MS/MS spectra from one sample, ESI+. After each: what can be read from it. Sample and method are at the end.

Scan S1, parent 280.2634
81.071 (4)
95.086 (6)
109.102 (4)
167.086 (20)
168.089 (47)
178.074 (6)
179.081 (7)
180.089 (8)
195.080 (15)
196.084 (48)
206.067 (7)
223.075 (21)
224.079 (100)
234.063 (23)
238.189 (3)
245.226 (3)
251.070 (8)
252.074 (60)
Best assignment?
Ion formula C18H34NO+; adduct and structure open. A better scan would help confirm this. Much of the strong signal is not assigned to this ion. Retention time: 10.2 min.

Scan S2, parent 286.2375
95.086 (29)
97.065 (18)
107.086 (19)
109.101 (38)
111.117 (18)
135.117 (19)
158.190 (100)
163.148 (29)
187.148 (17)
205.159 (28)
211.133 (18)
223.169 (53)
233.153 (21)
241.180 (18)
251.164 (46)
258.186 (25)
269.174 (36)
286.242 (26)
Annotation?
Best ion formula, uncertain: C16H32NO3+. Retention time: 8.3 min.
Peaks: 95.086: C7H11+ | 97.065: C6H9O+ | 107.086: C8H11+ | 109.101: C8H13+ | 111.117: C8H15+ | 135.117: C10H15+ | 158.190: C10H24N+ | 187.148: C14H19+ | 205.159: C14H21O+ | 223.169: C14H23O2+ | 241.180: C14H25O3+

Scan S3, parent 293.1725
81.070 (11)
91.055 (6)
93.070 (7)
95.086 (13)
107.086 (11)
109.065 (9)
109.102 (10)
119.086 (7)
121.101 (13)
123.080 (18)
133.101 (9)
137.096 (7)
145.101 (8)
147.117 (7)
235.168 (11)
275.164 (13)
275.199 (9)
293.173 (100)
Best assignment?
Small ions: 137.096 C9H13O+, 123.080 C8H11O+, 121.101 C9H13+, 109.102 C8H13+, 109.065 C7H9O+, 107.086 C8H11+, 95.086 C7H11+, 93.070 C7H9+, 81.070 C6H9+. Retention time: 9.1 min.

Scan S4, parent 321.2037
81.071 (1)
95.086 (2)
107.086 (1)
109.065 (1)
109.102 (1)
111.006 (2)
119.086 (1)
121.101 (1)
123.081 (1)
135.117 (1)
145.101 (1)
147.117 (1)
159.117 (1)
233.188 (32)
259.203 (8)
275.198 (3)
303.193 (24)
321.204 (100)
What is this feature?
Best ion formula, uncertain: C17H30NaO4+. Retention time: 9.4 min.
Peaks: 95.086: C7H11+ | 109.102: C8H13+ | 111.006: C3H4NaO3+ | 123.081: C8H11O+ | 233.188: C14H26NaO+ | 259.203: C16H28NaO+ | 275.198: C16H28NaO2+ | 303.193: C17H28NaO3+ | 321.204: precursor

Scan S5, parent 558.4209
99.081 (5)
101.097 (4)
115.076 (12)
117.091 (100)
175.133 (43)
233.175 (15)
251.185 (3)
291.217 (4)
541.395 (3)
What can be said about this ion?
Tentatively PPG (9), CC(O)COC(C)COC(C)COC(C)COC(C)COC(C)COC(C)COC(C)COC(C)CO (C27H56O10, [M+NH4]+). Likely class: Organooxygen compounds. Retention time: 8.5 min.
Peaks: 99.081: C6H11O+ | 115.076: C6H11O2+ | 117.091: C6H13O2+ | 175.133: C9H19O3+ | 233.175: C12H25O4+
Structure candidates for C27H56O10 [M+NH4]+, most likely first: 0.67 PPG (9), CC(O)COC(C)COC(C)COC(C)COC(C)COC(C)COC(C)COC(C)COC(C)CO | 0.33 other

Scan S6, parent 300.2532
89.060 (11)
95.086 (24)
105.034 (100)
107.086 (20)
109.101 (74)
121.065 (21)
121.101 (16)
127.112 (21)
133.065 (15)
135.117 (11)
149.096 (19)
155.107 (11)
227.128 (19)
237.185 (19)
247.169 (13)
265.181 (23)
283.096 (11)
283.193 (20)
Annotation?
Best ion formula, uncertain: C17H34NO3+. Retention time: 9.2 min.
Peaks: 95.086: C7H11+ | 105.034: C7H5O+ | 107.086: C8H11+ | 109.101: C8H13+ | 121.065: C8H9O+ | 121.101: C9H13+ | 127.112: C8H15O+ | 133.065: C9H9O+ | 135.117: C10H15+ | 149.096: C10H13O+ | 155.107: C9H15O2+ | 237.185: C15H25O2+

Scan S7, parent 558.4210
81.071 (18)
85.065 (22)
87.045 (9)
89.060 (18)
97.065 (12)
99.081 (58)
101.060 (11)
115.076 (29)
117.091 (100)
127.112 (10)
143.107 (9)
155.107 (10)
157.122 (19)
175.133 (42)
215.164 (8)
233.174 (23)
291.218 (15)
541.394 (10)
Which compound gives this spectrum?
[M+NH4]+ of C27H56O10; a weak lead is PPG (9), CC(O)COC(C)COC(C)COC(C)COC(C)COC(C)COC(C)COC(C)COC(C)CO or something close to it. Retention time: 8.6 min.
Peaks: 81.071: C6H9+ | 85.065: C5H9O+ | 87.045: C4H7O2+ | 89.060: C4H9O2+ | 97.065: C6H9O+ | 99.081: C6H11O+ | 101.060: C5H9O2+ | 115.076: C6H11O2+ | 117.091: C6H13O2+ | 127.112: C8H15O+ | 143.107: C8H15O2+ | 155.107: C9H15O2+ | 157.122: C9H17O2+ | 175.133: C9H19O3+ | 215.164: C12H23O3+ | 233.174: C12H25O4+ | 291.218: C15H31O5+ | 541.394: C27H57O10+
Structure candidates for C27H56O10 [M+NH4]+, most likely first: 0.17 PPG (9), CC(O)COC(C)COC(C)COC(C)COC(C)COC(C)COC(C)COC(C)COC(C)CO | 0.83 other

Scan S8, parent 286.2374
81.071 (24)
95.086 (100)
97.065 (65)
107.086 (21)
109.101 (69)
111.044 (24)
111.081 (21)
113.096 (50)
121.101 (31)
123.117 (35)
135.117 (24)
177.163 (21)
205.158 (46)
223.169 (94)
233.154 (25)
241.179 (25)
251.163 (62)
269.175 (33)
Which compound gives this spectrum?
Best ion formula, uncertain: C16H32NO3+. Retention time: 8.5 min.
Peaks: 81.071: C6H9+ | 95.086: C7H11+ | 97.065: C6H9O+ | 107.086: C8H11+ | 109.101: C8H13+ | 111.044: C6H7O2+ | 111.081: C7H11O+ | 113.096: C7H13O+ | 121.101: C9H13+ | 123.117: C9H15+ | 135.117: C10H15+ | 177.163: C13H21+ | 205.158: C14H21O+ | 223.169: C14H23O2+

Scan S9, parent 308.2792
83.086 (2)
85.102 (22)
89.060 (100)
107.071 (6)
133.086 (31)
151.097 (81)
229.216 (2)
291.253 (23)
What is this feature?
[M+NH4]+ of C16H34O4; a weak lead is 2-[2-(2-decoxyethoxy)ethoxy]ethanol, CCCCCCCCCCOCCOCCOCCO or something close to it. Likely class: Organooxygen compounds. Retention time: 10.4 min.
Peaks: 85.102: C6H13+ | 107.071: C4H11O3+ | 151.097: C6H15O4+ | 291.253: C16H35O4+
Structure candidates for C16H34O4 [M+NH4]+, most likely first: 0.56 2-[2-(2-decoxyethoxy)ethoxy]ethanol, CCCCCCCCCCOCCOCCOCCO | 0.11 2-[2-[2-(8-methylnonoxy)ethoxy]ethoxy]ethanol, CC(C)CCCCCCCOCCOCCOCCO | 0.33 other

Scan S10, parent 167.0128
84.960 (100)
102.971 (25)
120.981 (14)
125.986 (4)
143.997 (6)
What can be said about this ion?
Likely inorganic or metal-containing ion. Retention time: 9.0 min.

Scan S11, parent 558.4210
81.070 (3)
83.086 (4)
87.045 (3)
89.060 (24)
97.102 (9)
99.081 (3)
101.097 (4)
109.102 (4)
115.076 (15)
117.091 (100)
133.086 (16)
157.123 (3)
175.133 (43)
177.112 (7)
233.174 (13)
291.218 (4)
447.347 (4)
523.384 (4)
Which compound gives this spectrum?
[M+NH4]+ of C27H56O10; a weak lead is PPG (9), CC(O)COC(C)COC(C)COC(C)COC(C)COC(C)COC(C)COC(C)COC(C)CO or something close to it. Retention time: 8.3 min.
Peaks: 83.086: C6H11+ | 89.060: C4H9O2+ | 97.102: C7H13+ | 109.102: C8H13+ | 115.076: C6H11O2+ | 117.091: C6H13O2+ | 133.086: C6H13O3+ | 175.133: C9H19O3+ | 177.112: C8H17O4+ | 233.174: C12H25O4+ | 291.218: C15H31O5+ | 523.384: C27H55O9+
Structure candidates for C27H56O10 [M+NH4]+, most likely first: 0.36 PPG (9), CC(O)COC(C)COC(C)COC(C)COC(C)COC(C)COC(C)COC(C)COC(C)CO | 0.64 other

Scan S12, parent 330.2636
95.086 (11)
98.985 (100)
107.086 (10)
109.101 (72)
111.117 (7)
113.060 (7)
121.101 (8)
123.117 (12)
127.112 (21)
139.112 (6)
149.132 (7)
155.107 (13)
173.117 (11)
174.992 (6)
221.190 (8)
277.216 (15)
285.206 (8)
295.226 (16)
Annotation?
Ion C18H36NO4+, likely [M+NH4]+ of C18H32O4; structure open. Retention time: 9.3 min.
Peaks: 95.086: C7H11+ | 107.086: C8H11+ | 109.101: C8H13+ | 111.117: C8H15+ | 113.060: C6H9O2+ | 121.101: C9H13+ | 123.117: C9H15+ | 127.112: C8H15O+ | 139.112: C9H15O+ | 149.132: C11H17+ | 155.107: C9H15O2+ | 173.117: C9H17O3+ | 221.190: C15H25O+ | 277.216: C18H29O2+ | 285.206: C16H29O4+ | 295.226: C18H31O3+

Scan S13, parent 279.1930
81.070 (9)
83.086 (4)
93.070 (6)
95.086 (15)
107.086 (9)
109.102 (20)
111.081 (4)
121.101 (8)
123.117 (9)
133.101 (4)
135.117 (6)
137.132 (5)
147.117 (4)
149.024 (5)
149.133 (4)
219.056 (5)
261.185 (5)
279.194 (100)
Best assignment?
Best ion formula, uncertain: C15H28NaO3+. Retention time: 9.7 min.
Peaks: 81.070: C6H9+ | 83.086: C6H11+ | 93.070: C7H9+ | 95.086: C7H11+ | 107.086: C8H11+ | 109.102: C8H13+ | 111.081: C7H11O+ | 121.101: C9H13+ | 123.117: C9H15+ | 133.101: C10H13+ | 135.117: C10H15+ | 137.132: C10H17+ | 147.117: C11H15+ | 149.133: C11H17+ | 279.194: precursor

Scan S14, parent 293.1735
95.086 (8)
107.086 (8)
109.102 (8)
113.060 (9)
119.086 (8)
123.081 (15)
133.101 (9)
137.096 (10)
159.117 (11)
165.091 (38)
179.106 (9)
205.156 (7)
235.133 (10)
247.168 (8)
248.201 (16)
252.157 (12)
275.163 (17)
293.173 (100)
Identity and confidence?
Precursor loses H2O to 275.163, CH2O2 to 247.168. Small ions: 159.117 C12H15+, 137.096 C9H13O+, 133.101 C10H13+, 123.081 C8H11O+, 119.086 C9H11+, 113.060 C6H9O2+, 109.102 C8H13+, 107.086 C8H11+, 95.086 C7H11+. Retention time: 7.9 min.

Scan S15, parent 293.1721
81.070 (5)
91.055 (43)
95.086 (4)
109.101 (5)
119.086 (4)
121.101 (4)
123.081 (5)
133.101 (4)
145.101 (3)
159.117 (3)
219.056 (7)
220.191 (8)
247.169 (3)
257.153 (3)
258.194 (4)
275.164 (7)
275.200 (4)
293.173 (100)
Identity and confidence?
Ion C15H26NaO4+, likely [M+Na]+ of C15H26O4; structure open. Retention time: 8.6 min.
Peaks: 81.070: C6H9+ | 91.055: C7H7+ | 95.086: C7H11+ | 109.101: C8H13+ | 119.086: C9H11+ | 121.101: C9H13+ | 123.081: C8H11O+ | 133.101: C10H13+ | 145.101: C11H13+ | 159.117: C12H15+ | 293.173: precursor

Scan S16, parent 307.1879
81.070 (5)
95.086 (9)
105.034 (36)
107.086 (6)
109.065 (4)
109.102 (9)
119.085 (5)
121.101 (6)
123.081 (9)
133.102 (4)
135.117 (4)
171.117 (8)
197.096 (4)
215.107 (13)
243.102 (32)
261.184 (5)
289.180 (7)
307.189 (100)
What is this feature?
Best ion formula, uncertain: C16H28NaO4+. Another ion of the same compound would help confirm this. Retention time: 9.5 min.
Peaks: 81.070: C6H9+ | 95.086: C7H11+ | 105.034: C7H5O+ | 107.086: C8H11+ | 109.065: C7H9O+ | 109.102: C8H13+ | 119.085: C9H11+ | 121.101: C9H13+ | 123.081: C8H11O+ | 133.102: C10H13+ | 135.117: C10H15+ | 171.117: C13H15+ | 307.189: precursor

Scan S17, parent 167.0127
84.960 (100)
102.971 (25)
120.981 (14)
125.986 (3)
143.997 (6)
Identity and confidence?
Likely inorganic or metal-containing ion. Retention time: 9.1 min.

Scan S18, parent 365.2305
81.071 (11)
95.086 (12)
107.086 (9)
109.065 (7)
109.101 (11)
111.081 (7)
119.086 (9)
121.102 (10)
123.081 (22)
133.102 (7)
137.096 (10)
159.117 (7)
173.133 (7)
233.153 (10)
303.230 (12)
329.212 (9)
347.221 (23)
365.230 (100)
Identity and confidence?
Best ion formula, uncertain: C19H34NaO5+. Retention time: 9.5 min.
Peaks: 81.071: C6H9+ | 95.086: C7H11+ | 107.086: C8H11+ | 109.065: C7H9O+ | 109.101: C8H13+ | 111.081: C7H11O+ | 119.086: C9H11+ | 121.102: C9H13+ | 123.081: C8H11O+ | 133.102: C10H13+ | 137.096: C9H13O+ | 159.117: C12H15+ | 173.133: C13H17+ | 303.230: C18H32NaO2+ | 347.221: C19H32NaO4+ | 365.230: precursor
Structure candidates for C19H34O5 [M+Na]+, most likely first: 0.18 CCC1OC(=O)CC(O)C(C)C(O)C(C)CCC(=O)C(C)CC1C | 0.08 CC1CCCC(O)CCCOC(=O)CC(O)C(C)(C)C(=O)C(C)C1 | 0.03 CC1CCCOC(=O)CC(O)C(C)C(=O)C(C)C(O)C(C)CCC1 | 0.71 other

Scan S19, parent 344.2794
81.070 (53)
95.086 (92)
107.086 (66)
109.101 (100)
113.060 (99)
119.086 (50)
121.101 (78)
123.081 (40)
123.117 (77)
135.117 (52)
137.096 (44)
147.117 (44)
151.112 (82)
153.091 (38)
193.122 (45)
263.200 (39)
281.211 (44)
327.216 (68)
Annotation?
Best ion formula, uncertain: C19H38NO4+. Retention time: 9.4 min.
Peaks: 81.070: C6H9+ | 95.086: C7H11+ | 107.086: C8H11+ | 109.101: C8H13+ | 113.060: C6H9O2+ | 119.086: C9H11+ | 121.101: C9H13+ | 123.081: C8H11O+ | 123.117: C9H15+ | 135.117: C10H15+ | 137.096: C9H13O+ | 147.117: C11H15+ | 151.112: C10H15O+ | 153.091: C9H13O2+ | 263.200: C17H27O2+ | 281.211: C17H29O3+

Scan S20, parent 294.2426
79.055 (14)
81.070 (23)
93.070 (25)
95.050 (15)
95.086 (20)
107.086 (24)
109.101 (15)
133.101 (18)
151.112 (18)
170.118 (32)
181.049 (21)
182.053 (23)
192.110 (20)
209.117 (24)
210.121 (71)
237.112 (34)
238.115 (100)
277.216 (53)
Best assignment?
Ion formula C18H32NO2+; adduct and structure open. A better scan would help confirm this. Retention time: 10.1 min.
Peaks: 79.055: C6H7+ | 81.070: C6H9+ | 93.070: C7H9+ | 95.050: C6H7O+ | 95.086: C7H11+ | 107.086: C8H11+ | 109.101: C8H13+ | 133.101: C10H13+ | 151.112: C10H15O+ | 170.118: C9H16NO2+ | 277.216: C18H29O2+

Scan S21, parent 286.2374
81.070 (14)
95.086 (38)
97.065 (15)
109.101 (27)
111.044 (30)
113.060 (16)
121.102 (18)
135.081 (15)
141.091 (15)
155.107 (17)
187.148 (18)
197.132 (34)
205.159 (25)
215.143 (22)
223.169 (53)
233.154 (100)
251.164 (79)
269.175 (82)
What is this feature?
Best ion formula, uncertain: C16H32NO3+. A better scan would help confirm this. Retention time: 8.6 min.
Peaks: 81.070: C6H9+ | 95.086: C7H11+ | 97.065: C6H9O+ | 109.101: C8H13+ | 111.044: C6H7O2+ | 113.060: C6H9O2+ | 121.102: C9H13+ | 135.081: C9H11O+ | 141.091: C8H13O2+ | 155.107: C9H15O2+ | 187.148: C14H19+ | 205.159: C14H21O+ | 223.169: C14H23O2+

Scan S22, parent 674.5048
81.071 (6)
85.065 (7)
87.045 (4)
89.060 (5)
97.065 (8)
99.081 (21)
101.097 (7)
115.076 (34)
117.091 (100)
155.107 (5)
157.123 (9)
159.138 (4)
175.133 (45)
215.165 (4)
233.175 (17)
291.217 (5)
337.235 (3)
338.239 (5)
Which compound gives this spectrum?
Tentatively PPG (11), CC(O)COC(C)COC(C)COC(C)COC(C)COC(C)COC(C)COC(C)COC(C)COC(C)COC(C)CO (C33H68O12, [M+NH4]+). Retention time: 9.6 min.
Peaks: 81.071: C6H9+ | 85.065: C5H9O+ | 89.060: C4H9O2+ | 97.065: C6H9O+ | 99.081: C6H11O+ | 101.097: C6H13O+ | 115.076: C6H11O2+ | 117.091: C6H13O2+ | 155.107: C9H15O2+ | 157.123: C9H17O2+ | 159.138: C9H19O2+ | 175.133: C9H19O3+ | 233.175: C12H25O4+ | 291.217: C15H31O5+
Structure candidates for C33H68O12 [M+NH4]+, most likely first: 0.70 PPG (11), CC(O)COC(C)COC(C)COC(C)COC(C)COC(C)COC(C)COC(C)COC(C)COC(C)COC(C)CO | 0.30 other

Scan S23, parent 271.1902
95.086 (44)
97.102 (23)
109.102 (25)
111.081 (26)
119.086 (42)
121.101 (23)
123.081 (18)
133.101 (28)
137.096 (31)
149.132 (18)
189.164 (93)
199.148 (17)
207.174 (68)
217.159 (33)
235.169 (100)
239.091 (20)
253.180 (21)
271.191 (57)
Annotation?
Ion C15H27O4+, likely [M+H]+ of C15H26O4; structure open. Retention time: 8.7 min.
Peaks: 95.086: C7H11+ | 97.102: C7H13+ | 109.102: C8H13+ | 111.081: C7H11O+ | 119.086: C9H11+ | 121.101: C9H13+ | 123.081: C8H11O+ | 133.101: C10H13+ | 137.096: C9H13O+ | 149.132: C11H17+ | 189.164: C14H21+ | 199.148: C15H19+ | 207.174: C14H23O+ | 217.159: C15H21O+ | 235.169: C15H23O2+ | 253.180: C15H25O3+ | 271.191: precursor

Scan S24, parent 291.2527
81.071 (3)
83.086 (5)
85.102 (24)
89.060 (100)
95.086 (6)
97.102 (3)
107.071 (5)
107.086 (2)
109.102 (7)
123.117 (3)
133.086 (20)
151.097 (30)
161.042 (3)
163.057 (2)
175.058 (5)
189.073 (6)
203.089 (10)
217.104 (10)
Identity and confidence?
[M+H]+ of C16H34O4; a weak lead is 2-[2-(2-decoxyethoxy)ethoxy]ethanol, CCCCCCCCCCOCCOCCOCCO or something close to it. Likely class: Organooxygen compounds. Retention time: 10.4 min.
Peaks: 83.086: C6H11+ | 85.102: C6H13+ | 95.086: C7H11+ | 107.071: C4H11O3+ | 109.102: C8H13+ | 151.097: C6H15O4+
Structure candidates for C16H34O4 [M+H]+, most likely first: 0.54 2-[2-(2-decoxyethoxy)ethoxy]ethanol, CCCCCCCCCCOCCOCCOCCO | 0.07 2-[2-[2-(8-methylnonoxy)ethoxy]ethoxy]ethanol, CC(C)CCCCCCCOCCOCCOCCO | 0.03 2-[2-[2-(3-methylnonoxy)ethoxy]ethoxy]ethanol, CCCCCCC(C)CCOCCOCCOCCO | 0.03 2-[2-[2-(7-methylnonoxy)ethoxy]ethoxy]ethanol, CCC(C)CCCCCCOCCOCCOCCO | 0.33 other

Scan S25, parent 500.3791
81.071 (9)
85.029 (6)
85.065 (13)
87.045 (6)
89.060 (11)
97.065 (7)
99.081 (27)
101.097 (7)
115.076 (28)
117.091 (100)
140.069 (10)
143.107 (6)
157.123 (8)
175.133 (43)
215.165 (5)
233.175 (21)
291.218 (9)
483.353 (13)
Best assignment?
Likely PPG (8), CC(O)COC(C)COC(C)COC(C)COC(C)COC(C)COC(C)COC(C)CO (C24H50O9, [M+NH4]+). Likely class: Organooxygen compounds. Retention time: 7.9 min.
Peaks: 81.071: C6H9+ | 85.029: C4H5O2+ | 85.065: C5H9O+ | 87.045: C4H7O2+ | 89.060: C4H9O2+ from *COC(C)CO | 97.065: C6H9O+ | 99.081: C6H11O+ | 101.097: C6H13O+ | 115.076: C6H11O2+ | 117.091: C6H13O2+ | 143.107: C8H15O2+ | 157.123: C9H17O2+ | 175.133: C9H19O3+ | 215.165: C12H23O3+ | 233.175: C12H25O4+ | 483.353: C24H51O9+
Structure candidates for C24H50O9 [M+NH4]+, most likely first: 0.73 PPG (8), CC(O)COC(C)COC(C)COC(C)COC(C)COC(C)COC(C)COC(C)CO | 0.05 OCCCOCCCOCCCOCCCOCCCOCCCOCCCOCCCO | 0.04 CC(O)COC(C)COC(C)COC(C)COCC(C)OCC(C)OCC(C)OCC(C)O | 0.18 other

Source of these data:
Source given for the study: environmental samples
Mass spectrometer: Q Exactive
Study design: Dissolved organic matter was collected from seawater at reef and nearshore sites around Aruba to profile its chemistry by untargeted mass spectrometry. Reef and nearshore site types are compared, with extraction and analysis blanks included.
Extract: solid phase extraction (PPL), methanol elution
Depth (m): 10
Material: seawater dissolved organic matter
Method: C18 reverse phase, Q Exactive
Setting: reef
Project: DOM samples from Aruba 2019
